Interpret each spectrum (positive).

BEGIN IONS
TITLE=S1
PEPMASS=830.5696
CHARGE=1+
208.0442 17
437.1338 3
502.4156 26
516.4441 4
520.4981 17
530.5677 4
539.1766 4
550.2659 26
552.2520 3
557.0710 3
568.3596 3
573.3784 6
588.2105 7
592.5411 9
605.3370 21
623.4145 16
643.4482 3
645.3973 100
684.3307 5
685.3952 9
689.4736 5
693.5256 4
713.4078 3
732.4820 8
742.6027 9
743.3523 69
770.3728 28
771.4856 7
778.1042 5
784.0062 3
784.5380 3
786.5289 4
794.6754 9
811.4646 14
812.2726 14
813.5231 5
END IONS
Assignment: Best ion formula, uncertain: C46H82NNaO8P+. Much of the strong signal is not assigned to this ion. tR 645 s.

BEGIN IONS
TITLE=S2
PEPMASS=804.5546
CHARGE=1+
184.0410 100 C11H6NO2+
550.4126 3
621.3321 3
743.8685 5
744.4318 15
745.3148 14
END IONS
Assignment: Tentatively the lipid PC 38:7 (C46H79NO8P, [M]+). Confidence 0.55. tR 681 s.

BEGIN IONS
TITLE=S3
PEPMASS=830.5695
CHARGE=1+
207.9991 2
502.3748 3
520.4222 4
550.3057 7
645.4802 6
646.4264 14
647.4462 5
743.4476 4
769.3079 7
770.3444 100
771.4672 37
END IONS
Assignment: Best ion formula, uncertain: C48H81NO8P+. This scan alone may not settle the call. Much of the strong signal is not assigned to this ion. tR 706 s.

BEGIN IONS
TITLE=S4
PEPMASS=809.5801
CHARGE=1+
184.0731 100 C5H15NO4P+
185.0422 29
186.0654 13
480.2541 2
551.3954 2
552.2816 5
553.2402 3
END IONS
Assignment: Likely formula C45H78NO8P ([M+NH4]+, ion C45H82N2O8P+). Confidence 0.75. tR 733 s.

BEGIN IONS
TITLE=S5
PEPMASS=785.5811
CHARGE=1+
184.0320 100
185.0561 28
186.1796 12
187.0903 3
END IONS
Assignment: Best ion formula, uncertain: C43H82N2O8P+. This scan alone may not settle the call. Confidence 0.70. tR 766 s.

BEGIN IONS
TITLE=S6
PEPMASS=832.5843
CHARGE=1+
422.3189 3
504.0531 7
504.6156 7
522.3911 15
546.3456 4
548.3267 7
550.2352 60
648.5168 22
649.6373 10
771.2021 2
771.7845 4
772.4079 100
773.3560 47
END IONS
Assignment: Best ion formula, uncertain: C46H84NNaO8P+. Another ion of the same compound would help confirm this. Much of the strong signal is not assigned to this ion. tR 793 s.

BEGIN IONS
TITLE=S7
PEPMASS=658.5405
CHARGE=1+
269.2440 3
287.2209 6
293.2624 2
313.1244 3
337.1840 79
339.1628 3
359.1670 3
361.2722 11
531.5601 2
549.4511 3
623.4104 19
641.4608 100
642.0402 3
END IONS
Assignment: Best ion formula, uncertain: C41H72NO5+. Much of the strong signal is not assigned to this ion. tR 872 s.

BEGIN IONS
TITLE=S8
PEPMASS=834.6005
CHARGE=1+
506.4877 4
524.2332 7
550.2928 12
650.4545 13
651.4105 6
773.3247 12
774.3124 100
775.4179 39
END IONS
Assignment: Best ion formula, uncertain: C48H85NO8P+. Much of the strong signal is not assigned to this ion. tR 892 s.

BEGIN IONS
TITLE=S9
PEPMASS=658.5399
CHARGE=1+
227.2780 3
269.1948 3
293.1932 14
311.1735 23
312.6817 2
313.2030 100 C17H29O5+
385.1749 13
623.4052 9
641.4552 39
END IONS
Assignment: Best ion formula, uncertain: C41H72NO5+. This scan alone may not settle the call. Confidence 0.76. tR 934 s.

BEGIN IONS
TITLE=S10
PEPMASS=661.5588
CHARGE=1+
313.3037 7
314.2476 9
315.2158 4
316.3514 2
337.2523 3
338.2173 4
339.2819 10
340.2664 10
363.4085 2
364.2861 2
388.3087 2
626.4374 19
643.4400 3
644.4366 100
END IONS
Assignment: Best ion formula, uncertain: C41H74NO5+. The selected precursor is its M+1 isotope peak. tR 948 s.

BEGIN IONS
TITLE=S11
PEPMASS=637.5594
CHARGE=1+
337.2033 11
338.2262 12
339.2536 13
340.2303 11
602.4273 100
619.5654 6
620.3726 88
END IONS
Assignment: Best ion formula, uncertain: C39H74NO5+. The selected precursor is its M+1 isotope peak. tR 958 s.

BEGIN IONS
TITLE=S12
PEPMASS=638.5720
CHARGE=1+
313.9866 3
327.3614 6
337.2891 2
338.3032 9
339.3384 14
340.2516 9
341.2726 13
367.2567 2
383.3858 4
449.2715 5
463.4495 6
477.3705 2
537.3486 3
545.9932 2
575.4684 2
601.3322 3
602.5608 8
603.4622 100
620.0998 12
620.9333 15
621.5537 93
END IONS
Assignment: Best ion formula, uncertain: C39H76NO5+. This scan alone may not settle the call. Much of the strong signal is not assigned to this ion. tR 960 s.

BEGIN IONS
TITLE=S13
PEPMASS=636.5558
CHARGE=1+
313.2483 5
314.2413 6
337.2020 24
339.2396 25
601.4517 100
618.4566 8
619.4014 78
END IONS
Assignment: Best ion formula, uncertain: C39H74NO5+. This scan alone may not settle the call. Much of the strong signal is not assigned to this ion. tR 962 s.

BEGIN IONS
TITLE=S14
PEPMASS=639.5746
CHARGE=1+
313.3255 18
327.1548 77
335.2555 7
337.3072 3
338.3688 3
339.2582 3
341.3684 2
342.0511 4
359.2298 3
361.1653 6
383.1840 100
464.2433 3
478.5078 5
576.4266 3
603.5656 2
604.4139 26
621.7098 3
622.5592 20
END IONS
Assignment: Best ion formula, uncertain: C39H76NO5+. The selected precursor is its M+1 isotope peak. tR 968 s.

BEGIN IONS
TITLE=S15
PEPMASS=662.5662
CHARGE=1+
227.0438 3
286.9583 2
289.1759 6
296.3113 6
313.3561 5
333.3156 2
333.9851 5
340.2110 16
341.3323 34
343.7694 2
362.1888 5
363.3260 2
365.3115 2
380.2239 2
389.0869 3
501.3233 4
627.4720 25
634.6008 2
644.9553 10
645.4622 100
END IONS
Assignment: Best ion formula, uncertain: C41H76NO5+. This scan alone may not settle the call. Much of the strong signal is not assigned to this ion. tR 971 s.

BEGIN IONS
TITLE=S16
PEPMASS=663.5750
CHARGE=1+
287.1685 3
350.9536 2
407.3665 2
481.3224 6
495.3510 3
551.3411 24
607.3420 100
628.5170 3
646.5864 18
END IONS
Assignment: Best ion formula, uncertain: C41H76NO5+. The selected precursor is its M+1 isotope peak. tR 1026 s.

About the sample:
Organism: Mus musculus
Mass spectrometer: LTQ-FT Thermo Scientific
Preparation in this study: Lipid droplets isolated from mouse liver, lipids extracted, diluted 1:50 for TG and 1:3 for phospholipids; reverse-phase C18 UHPLC (Hypersil GOLD) with positive ESI on LTQ-FT Ultra.
Material: hepatocyte lipid droplets
Genotype: wild type
Method: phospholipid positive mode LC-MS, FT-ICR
Treatment: fasted, normal chow diet
Data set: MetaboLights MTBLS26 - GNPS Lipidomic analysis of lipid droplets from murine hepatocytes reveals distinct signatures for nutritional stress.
